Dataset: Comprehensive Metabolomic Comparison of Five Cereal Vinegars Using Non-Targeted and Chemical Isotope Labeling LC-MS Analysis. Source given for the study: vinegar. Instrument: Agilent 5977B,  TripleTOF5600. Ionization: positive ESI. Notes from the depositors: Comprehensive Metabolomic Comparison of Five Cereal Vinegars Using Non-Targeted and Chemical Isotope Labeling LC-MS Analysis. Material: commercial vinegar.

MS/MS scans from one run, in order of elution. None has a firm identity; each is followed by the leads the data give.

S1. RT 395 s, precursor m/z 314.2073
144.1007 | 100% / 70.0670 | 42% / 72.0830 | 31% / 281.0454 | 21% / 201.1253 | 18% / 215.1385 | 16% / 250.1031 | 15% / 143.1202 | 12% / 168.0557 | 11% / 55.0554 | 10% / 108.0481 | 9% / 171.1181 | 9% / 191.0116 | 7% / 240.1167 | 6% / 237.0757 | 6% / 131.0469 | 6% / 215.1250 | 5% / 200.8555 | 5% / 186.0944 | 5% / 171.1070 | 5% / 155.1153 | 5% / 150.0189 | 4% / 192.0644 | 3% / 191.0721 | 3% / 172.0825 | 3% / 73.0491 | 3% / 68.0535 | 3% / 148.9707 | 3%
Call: Ion formula probably C15H28N3O4+.

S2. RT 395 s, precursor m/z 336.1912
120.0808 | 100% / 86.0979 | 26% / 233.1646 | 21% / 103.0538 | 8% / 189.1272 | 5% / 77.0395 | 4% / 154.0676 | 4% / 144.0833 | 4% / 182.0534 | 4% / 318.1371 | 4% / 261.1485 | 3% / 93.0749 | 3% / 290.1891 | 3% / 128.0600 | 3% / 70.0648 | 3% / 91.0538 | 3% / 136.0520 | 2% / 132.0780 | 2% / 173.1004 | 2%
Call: [M+H]+ of C17H25N3O4; a weak lead is Phe-Ile-Gly, CCC(C)C(NC(=O)C(N)Cc1ccccc1)C(=O)NCC(=O)O or something close to it. (p = 0.52).
Ranked candidates for C17H25N3O4 [M+H]+: Phe-Leu-Gly, CC(C)CC(NC(=O)C(N)Cc1ccccc1)C(=O)NCC(=O)O: 0.11; Phe-Ile-Gly, CCC(C)C(NC(=O)C(N)Cc1ccccc1)C(=O)NCC(=O)O: 0.10; something else: 0.79
Peak assignments: 77.0395 = C6H5+; 103.0538 = C8H7+; 120.0808 = C8H10N+; 189.1272 = C13H17O+; 233.1646 = C14H21N2O+

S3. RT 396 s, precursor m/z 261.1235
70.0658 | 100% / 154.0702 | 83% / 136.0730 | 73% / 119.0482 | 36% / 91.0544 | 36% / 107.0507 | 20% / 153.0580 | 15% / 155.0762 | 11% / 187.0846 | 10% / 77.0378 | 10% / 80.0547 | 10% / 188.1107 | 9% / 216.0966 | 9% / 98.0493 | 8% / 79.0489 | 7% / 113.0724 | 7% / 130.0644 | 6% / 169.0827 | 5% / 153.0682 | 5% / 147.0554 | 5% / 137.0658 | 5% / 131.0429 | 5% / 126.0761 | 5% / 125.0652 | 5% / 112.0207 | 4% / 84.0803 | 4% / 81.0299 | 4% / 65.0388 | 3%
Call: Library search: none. Formula: undetermined. Low-mass fragments fit 91.0544 C7H7+, 70.0658 C4H8N+. Possible markers: 91.0544 (benzyl or tropylium), 70.0658 (proline immonium).

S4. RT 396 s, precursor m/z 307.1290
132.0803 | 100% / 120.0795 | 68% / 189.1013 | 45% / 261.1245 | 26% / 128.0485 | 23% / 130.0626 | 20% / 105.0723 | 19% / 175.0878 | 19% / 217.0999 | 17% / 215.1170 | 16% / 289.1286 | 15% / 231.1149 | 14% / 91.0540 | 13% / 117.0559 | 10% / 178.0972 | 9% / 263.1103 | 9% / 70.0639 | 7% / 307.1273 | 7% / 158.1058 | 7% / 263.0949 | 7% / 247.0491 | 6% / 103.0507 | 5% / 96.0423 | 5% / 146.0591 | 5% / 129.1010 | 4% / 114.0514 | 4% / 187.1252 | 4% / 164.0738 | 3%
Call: Ion formula probably C15H19N2O5+. (p = 0.84).
Peak assignments: 91.0540 = C7H7+; 103.0507 = C3H7N2O2+; 117.0559 = C5H9O3+; 132.0803 = C9H10N+; 175.0878 = C10H11N2O+; 189.1013 = C11H13N2O+; 215.1170 = C13H15N2O+ (loss of C2H4O4); 261.1245 = C14H17N2O3+ (loss of CH2O2); 307.1273 = C15H19N2O5+ precursor

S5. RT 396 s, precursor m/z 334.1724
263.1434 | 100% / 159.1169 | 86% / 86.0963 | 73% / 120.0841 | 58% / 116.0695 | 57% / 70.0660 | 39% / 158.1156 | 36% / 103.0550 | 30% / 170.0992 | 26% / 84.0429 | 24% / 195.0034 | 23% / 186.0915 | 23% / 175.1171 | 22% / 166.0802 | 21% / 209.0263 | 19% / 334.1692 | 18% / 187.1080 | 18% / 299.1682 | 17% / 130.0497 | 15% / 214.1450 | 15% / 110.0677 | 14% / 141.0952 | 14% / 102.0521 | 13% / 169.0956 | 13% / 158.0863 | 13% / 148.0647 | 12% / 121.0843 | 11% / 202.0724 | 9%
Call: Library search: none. Formula: undetermined. Low-mass fragments fit 130.0497 C5H8NO3+, 103.0550 C8H7+, 86.0963 C5H12N+, 70.0660 C4H8N+. Possible markers: 86.0963 (leucine or isoleucine immonium), 70.0660 (proline immonium).

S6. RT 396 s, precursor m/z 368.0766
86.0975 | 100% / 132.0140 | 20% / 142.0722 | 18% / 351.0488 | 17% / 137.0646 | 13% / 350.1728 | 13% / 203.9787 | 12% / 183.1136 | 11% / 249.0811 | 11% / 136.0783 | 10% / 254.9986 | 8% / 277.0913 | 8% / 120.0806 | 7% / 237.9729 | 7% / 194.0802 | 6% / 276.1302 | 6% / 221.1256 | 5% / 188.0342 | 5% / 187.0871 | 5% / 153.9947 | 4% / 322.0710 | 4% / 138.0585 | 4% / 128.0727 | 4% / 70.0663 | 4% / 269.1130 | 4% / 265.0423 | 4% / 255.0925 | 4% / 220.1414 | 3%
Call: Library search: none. Formula: undetermined. Low-mass fragments fit 120.0806 C8H10N+, 86.0975 C5H12N+. Possible markers: 86.0975 (leucine or isoleucine immonium).

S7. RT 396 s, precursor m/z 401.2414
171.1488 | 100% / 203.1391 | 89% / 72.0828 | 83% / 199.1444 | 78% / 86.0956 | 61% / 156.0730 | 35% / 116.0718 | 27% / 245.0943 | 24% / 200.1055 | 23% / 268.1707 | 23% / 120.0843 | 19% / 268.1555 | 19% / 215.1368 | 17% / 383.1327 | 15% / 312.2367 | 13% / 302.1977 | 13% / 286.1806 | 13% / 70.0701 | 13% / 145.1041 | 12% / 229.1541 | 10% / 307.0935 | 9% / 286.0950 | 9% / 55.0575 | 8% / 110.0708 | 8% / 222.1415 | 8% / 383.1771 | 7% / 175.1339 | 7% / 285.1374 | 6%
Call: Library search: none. Formula: undetermined. Low-mass fragments fit 116.0718 C5H10NO2+, 110.0708 C5H8N3+, 86.0956 C5H12N+. Possible markers: 86.0956 (leucine or isoleucine immonium).

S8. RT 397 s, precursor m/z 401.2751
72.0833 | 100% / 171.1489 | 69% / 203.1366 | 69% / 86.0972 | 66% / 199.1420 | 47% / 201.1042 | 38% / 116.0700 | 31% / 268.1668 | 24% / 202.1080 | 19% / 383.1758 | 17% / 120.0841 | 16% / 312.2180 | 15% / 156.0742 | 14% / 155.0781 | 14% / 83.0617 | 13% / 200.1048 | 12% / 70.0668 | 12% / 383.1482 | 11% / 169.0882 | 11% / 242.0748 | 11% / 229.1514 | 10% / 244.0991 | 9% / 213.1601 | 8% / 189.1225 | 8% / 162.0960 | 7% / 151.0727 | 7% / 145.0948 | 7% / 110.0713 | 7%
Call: Ion C19H37N4O5+, likely [M+H]+ of C19H36N4O5; structure open.

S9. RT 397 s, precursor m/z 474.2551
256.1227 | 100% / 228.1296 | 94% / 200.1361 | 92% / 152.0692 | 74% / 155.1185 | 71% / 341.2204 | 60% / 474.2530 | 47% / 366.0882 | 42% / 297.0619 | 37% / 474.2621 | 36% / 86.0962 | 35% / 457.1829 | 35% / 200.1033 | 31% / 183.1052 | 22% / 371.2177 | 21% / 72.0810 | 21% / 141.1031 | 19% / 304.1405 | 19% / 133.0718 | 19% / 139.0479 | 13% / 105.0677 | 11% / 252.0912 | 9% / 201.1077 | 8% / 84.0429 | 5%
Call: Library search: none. Formula: undetermined. Low-mass fragments fit 155.1185 C8H15N2O+, 141.1031 C7H13N2O+, 86.0962 C5H12N+, 72.0810 C4H10N+. Possible markers: 86.0962 (leucine or isoleucine immonium).

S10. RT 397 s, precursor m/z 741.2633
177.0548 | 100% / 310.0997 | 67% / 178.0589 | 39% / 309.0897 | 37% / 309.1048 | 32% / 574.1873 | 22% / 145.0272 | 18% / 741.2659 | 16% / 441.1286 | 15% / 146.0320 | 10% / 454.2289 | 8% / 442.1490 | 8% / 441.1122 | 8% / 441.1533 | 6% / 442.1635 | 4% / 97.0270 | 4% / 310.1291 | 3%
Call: Ion formula C30H46NO20+; adduct and structure open. Class: Cinnamic acids and derivatives. What was isolated is the M+1 isotope of that ion. (p = 0.93)

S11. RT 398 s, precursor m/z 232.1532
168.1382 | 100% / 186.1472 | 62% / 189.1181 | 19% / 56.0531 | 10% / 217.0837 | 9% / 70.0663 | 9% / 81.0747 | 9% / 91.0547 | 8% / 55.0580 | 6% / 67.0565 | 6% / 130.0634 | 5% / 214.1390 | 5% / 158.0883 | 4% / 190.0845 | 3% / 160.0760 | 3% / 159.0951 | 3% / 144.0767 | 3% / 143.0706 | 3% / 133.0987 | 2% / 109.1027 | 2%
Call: Ion formula probably C11H22NO4+. The call may need more than this one scan. (p = 0.57).
Peak assignments: 70.0663 = C4H8N+; 91.0547 = C7H7+; 168.1382 = C10H18NO+ (loss of CH2O2 + H2O)

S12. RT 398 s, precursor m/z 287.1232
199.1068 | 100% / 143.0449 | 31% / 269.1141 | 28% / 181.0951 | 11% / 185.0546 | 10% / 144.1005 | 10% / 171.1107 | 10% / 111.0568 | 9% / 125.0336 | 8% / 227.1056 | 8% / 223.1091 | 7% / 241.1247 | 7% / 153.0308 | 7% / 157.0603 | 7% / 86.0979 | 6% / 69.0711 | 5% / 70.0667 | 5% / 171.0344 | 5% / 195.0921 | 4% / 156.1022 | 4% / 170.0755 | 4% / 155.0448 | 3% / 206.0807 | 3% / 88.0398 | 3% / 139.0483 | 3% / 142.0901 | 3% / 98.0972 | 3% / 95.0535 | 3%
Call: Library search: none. Candidate ion formulas, none certain: C12H19N2O6+ 0.92. If right, neutral C12H18N2O6, [M+H]+. Under C12H19N2O6+: main product ions: 269.1141 C12H17N2O5+, 223.1091 C11H15N2O3+, 199.1068 C9H15N2O3+, 157.0603 C6H9N2O3+, 156.1022 C8H14NO2+, 153.0308 C6H5N2O3+, 143.0449 C5H7N2O3+, 125.0336 C5H5N2O2+, 69.0711 C5H9+. Neutral losses: H2O to 269.1141.

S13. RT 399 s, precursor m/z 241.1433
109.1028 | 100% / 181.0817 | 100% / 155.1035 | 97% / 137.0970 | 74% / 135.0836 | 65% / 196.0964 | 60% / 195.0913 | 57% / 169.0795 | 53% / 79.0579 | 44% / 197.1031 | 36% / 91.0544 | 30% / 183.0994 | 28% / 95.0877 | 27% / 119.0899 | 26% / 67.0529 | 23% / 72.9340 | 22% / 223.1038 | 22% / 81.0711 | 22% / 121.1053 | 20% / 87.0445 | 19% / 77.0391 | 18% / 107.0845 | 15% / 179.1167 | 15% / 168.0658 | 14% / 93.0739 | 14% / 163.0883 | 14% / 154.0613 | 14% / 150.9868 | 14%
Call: Ion formula probably C13H21O4+. Much of the strong signal is not assigned to this ion.

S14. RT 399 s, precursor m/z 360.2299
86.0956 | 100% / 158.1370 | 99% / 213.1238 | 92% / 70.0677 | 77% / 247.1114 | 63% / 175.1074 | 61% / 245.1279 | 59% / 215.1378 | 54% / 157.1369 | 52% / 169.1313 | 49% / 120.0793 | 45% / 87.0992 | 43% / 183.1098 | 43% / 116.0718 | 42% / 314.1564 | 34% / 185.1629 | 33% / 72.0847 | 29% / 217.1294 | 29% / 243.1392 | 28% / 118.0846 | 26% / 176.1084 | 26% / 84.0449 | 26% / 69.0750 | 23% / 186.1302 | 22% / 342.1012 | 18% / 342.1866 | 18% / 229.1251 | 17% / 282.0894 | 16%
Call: Ion formula probably C16H31N4O5+. What was isolated is the M+1 isotope of that ion.

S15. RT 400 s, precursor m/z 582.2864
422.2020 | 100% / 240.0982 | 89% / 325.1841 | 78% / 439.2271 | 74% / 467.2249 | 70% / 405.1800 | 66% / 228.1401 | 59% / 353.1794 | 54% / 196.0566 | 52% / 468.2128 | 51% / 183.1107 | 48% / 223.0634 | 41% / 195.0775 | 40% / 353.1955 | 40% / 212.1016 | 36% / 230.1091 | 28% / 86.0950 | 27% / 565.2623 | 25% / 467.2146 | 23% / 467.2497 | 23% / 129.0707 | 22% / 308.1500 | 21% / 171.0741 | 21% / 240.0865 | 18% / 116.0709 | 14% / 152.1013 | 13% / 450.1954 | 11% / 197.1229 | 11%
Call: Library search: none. Candidate ion formulas, none certain: C24H44N3O13+ 0.22. Neutral losses: NH3 to 565.2623. Low-mass fragments fit 129.0707 C10H9+, 116.0709 C5H10NO2+.
